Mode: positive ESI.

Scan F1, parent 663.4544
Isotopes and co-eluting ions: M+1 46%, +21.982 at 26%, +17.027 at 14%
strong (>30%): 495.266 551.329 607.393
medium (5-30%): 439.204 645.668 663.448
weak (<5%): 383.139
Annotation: [M+H]+ of C42H63O4P, probably Tris(2,4-di-tert-butylphenyl)phosphate, CC(C)(C)c1ccc(OP(=O)(Oc2ccc(C(C)(C)C)cc2C(C)(C)C)Oc2ccc(C(C)(C)C)cc2C(C)(C)C)c(C(C)(C)C)c1. Elutes at 11.7 min. CE 25.

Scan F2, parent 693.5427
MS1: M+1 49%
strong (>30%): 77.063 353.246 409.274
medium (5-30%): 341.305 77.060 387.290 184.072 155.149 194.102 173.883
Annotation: Composition C43H74NaO5+; not identified further. Another ion of the same compound would help confirm this. (p = 0.96). Elutes at 11.7 min. CE 25.
Peaks:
409.274 C25H38NaO3+
387.290 C23H40NaO3+
353.246 C22H34NaO2+
77.060 C3H9O2+

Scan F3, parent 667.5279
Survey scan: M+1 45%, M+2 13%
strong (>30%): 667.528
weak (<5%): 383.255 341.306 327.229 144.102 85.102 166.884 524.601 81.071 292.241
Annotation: Ion formula probably C41H72NaO5+. Another ion of the same compound would help confirm this. Elutes at 11.7 min. CE 25.

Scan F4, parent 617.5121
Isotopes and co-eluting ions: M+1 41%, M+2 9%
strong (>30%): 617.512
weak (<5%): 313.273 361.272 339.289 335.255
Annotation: Composition C37H70NaO5+; not identified further. Elutes at 11.8 min. CE 25.

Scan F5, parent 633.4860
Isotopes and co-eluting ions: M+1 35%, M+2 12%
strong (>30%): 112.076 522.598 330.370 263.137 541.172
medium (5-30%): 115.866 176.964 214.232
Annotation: Composition C37H70KO5+; not identified further. Another ion of the same compound would help confirm this. Elutes at 11.7 min. CE 25.

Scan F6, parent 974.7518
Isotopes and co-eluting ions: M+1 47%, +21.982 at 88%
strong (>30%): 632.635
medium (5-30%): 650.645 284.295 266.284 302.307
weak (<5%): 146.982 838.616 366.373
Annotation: Composition C54H104NO13+; not identified further. Elutes at 11.9 min. CE 25.

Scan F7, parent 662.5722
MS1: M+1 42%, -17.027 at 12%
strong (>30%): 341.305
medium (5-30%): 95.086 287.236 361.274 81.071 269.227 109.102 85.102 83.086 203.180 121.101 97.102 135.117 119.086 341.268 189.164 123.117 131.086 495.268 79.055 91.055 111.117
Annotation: Ion formula probably C41H76NO5+. Elutes at 11.7 min. CE 25.

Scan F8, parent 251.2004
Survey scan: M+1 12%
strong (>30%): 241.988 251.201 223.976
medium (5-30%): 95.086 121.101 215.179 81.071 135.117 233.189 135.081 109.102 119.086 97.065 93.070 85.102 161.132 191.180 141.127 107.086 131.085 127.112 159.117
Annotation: Composition C16H27O2+; not identified further. Elutes at 11.8 min. CE 25.

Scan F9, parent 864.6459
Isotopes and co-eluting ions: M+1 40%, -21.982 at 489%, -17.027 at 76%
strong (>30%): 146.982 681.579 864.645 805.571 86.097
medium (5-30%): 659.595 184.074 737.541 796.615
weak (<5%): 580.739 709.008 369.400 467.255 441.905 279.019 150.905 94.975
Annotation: C48H92NNaO8P+; most likely C48H92NO8P as [M+Na]+. No structure assigned. (p = 0.86). Elutes at 11.8 min. CE 25.
Peaks:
864.645 C48H92NNaO8P+ precursor
146.982 C2H5NaO4P+
86.097 C5H12N+

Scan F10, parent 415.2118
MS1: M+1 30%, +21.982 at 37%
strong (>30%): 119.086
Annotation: Ion formula probably C24H31O6+. (p = 0.50). Elutes at 11.8 min. CE 25.
Peaks:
119.086 C9H11+
Structure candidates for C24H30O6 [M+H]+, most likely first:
Dimethyldibenzylidene sorbitol, Cc1ccc(C2OC3COC(c4ccc(C)c(C)c4)OC3C(C(O)CO)O2)cc1C, p=30%
none of these, p=70%

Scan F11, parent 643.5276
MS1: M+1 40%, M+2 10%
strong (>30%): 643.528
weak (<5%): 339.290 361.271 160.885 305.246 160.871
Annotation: C39H72NaO5+; most likely C39H72O5 as [M+Na]+. No structure assigned. Likely class: Glycerolipids. A better scan would help confirm this. (p = 0.88). Elutes at 11.7 min. CE 25.
Peaks:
643.528 C39H72NaO5+ precursor
339.290 C21H39O3+
305.246 C18H34NaO2+

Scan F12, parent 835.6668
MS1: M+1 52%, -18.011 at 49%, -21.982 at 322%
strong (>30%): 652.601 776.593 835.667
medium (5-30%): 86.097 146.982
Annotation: Composition C47H93N2NaO6P+; not identified further. Elutes at 11.7 min. CE 25.

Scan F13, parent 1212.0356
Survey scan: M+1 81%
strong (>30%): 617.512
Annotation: Composition C74H140NaO10+; not identified further. Another ion of the same compound would help confirm this. Some main peaks are unassigned, so the spectrum may be mixed. Elutes at 11.7 min. CE 25.

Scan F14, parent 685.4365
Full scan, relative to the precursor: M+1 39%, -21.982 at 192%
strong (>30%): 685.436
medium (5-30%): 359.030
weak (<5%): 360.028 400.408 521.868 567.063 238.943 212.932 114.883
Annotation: Composition C42H63NaO4P+; not identified further. Another ion of the same compound would help confirm this. Elutes at 11.9 min. CE 25.

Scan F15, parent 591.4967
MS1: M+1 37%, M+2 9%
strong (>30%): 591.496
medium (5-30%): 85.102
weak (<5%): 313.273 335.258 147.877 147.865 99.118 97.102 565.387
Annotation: Ion formula probably C35H68NaO5+. Elutes at 11.7 min. CE 25.
Peaks:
591.496 C35H68NaO5+ precursor
335.258 C19H36NaO3+
99.118 C7H15+
97.102 C7H13+
85.102 C6H13+

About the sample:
Species: Homo sapiens
Acquired on: Thermo Q Exactive Orbitrap
Method: positive ion mode
Strain: RCC4
Genotype: STBD1 knockdown (shSTBD1)
Extract: methanol-chloroform lipid extraction
Medium: DMEM with 10% fetal bovine serum
Material: renal cancer cells
Data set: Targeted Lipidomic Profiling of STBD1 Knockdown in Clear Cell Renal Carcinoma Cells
